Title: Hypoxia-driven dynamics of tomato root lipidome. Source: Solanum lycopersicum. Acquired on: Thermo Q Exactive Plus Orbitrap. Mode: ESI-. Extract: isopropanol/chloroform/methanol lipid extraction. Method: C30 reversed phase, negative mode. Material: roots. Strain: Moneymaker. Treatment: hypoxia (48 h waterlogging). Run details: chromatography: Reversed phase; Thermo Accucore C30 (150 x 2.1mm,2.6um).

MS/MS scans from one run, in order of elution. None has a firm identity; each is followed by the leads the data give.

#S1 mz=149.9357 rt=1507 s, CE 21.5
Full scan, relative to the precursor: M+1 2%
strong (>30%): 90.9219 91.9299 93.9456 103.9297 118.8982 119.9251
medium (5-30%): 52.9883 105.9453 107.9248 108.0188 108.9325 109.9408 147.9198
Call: Reads as inorganic or metal-containing ion. Confidence 0.80.

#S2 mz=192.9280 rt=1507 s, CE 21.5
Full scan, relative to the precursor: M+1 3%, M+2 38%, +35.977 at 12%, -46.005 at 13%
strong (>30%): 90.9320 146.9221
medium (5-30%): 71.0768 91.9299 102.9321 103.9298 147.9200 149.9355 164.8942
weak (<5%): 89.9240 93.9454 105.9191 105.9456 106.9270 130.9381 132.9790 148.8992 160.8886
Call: Reads as inorganic or metal-containing ion. Confidence 0.80.

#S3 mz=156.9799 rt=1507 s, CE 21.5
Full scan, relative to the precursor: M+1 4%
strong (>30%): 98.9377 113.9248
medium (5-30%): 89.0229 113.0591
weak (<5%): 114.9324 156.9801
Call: Reads as inorganic or metal-containing ion. Confidence 0.80.

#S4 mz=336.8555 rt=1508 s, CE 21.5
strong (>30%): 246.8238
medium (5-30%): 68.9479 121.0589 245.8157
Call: Reads as inorganic or metal-containing ion. A better scan would help confirm this. Confidence 0.78.

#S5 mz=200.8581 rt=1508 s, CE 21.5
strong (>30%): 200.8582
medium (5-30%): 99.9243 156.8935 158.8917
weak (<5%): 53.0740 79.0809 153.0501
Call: Reads as inorganic or metal-containing ion. Confidence 0.80.

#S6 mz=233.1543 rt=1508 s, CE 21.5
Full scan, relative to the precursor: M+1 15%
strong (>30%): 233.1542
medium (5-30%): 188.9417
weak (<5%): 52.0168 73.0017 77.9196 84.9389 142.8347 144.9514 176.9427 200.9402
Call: Reads as inorganic or metal-containing ion. A better scan would help confirm this. Confidence 0.78.

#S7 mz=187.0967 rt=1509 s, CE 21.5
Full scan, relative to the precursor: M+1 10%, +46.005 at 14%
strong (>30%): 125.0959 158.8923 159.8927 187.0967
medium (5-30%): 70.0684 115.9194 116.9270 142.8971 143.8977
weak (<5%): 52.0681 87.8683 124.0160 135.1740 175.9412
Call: Reads as inorganic or metal-containing ion. A better scan would help confirm this. Confidence 0.78.

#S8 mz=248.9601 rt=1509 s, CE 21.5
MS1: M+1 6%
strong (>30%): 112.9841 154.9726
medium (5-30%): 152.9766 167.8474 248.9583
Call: Reads as inorganic or metal-containing ion. Confidence 0.80.

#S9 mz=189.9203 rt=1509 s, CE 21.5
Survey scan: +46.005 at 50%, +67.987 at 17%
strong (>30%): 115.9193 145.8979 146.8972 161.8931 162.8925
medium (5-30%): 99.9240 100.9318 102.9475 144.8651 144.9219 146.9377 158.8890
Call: Reads as inorganic or metal-containing ion. Confidence 0.80.

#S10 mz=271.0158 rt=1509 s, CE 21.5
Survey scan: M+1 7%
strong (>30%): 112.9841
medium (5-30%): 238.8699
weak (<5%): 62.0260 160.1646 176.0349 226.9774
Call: Reads as inorganic or metal-containing ion. Confidence 0.80.

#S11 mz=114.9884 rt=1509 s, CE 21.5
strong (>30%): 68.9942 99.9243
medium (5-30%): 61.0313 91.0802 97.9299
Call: Reads as inorganic or metal-containing ion. A better scan would help confirm this. Confidence 0.78. The spectrum may be mixed.

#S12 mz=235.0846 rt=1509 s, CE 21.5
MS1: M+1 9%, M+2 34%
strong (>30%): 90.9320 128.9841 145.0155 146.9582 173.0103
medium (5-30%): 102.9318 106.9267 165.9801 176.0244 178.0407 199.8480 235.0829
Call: Reads as inorganic or metal-containing ion. A better scan would help confirm this. Confidence 0.78.

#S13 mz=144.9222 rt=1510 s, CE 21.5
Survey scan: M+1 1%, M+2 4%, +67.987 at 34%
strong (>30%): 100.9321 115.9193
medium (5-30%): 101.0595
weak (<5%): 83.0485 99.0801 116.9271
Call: Reads as inorganic or metal-containing ion. Confidence 0.80.

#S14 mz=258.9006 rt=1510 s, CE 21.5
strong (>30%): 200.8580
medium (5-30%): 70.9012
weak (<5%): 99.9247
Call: Reads as inorganic or metal-containing ion. A better scan would help confirm this. Confidence 0.78.

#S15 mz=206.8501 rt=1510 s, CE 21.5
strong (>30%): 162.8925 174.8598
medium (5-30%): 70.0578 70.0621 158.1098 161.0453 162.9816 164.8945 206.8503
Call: Reads as inorganic or metal-containing ion. Confidence 0.80.

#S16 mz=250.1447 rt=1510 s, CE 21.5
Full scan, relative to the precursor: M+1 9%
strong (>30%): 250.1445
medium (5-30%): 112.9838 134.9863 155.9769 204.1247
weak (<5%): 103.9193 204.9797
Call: Reads as inorganic or metal-containing ion. Confidence 0.80.

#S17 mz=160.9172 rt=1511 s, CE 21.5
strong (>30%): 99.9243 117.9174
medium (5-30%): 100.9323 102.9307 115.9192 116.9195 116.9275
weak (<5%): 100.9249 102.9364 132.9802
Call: Reads as inorganic or metal-containing ion. Confidence 0.80. The spectrum may be mixed.

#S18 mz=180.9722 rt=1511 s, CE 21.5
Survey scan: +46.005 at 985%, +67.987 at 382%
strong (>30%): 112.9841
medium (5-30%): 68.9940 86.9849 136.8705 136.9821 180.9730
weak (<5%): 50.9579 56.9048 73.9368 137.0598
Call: Reads as inorganic or metal-containing ion. Confidence 0.80.

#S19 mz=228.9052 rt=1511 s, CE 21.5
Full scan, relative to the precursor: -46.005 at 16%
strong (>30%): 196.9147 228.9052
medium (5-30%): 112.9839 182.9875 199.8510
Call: Reads as inorganic or metal-containing ion. Confidence 0.80.
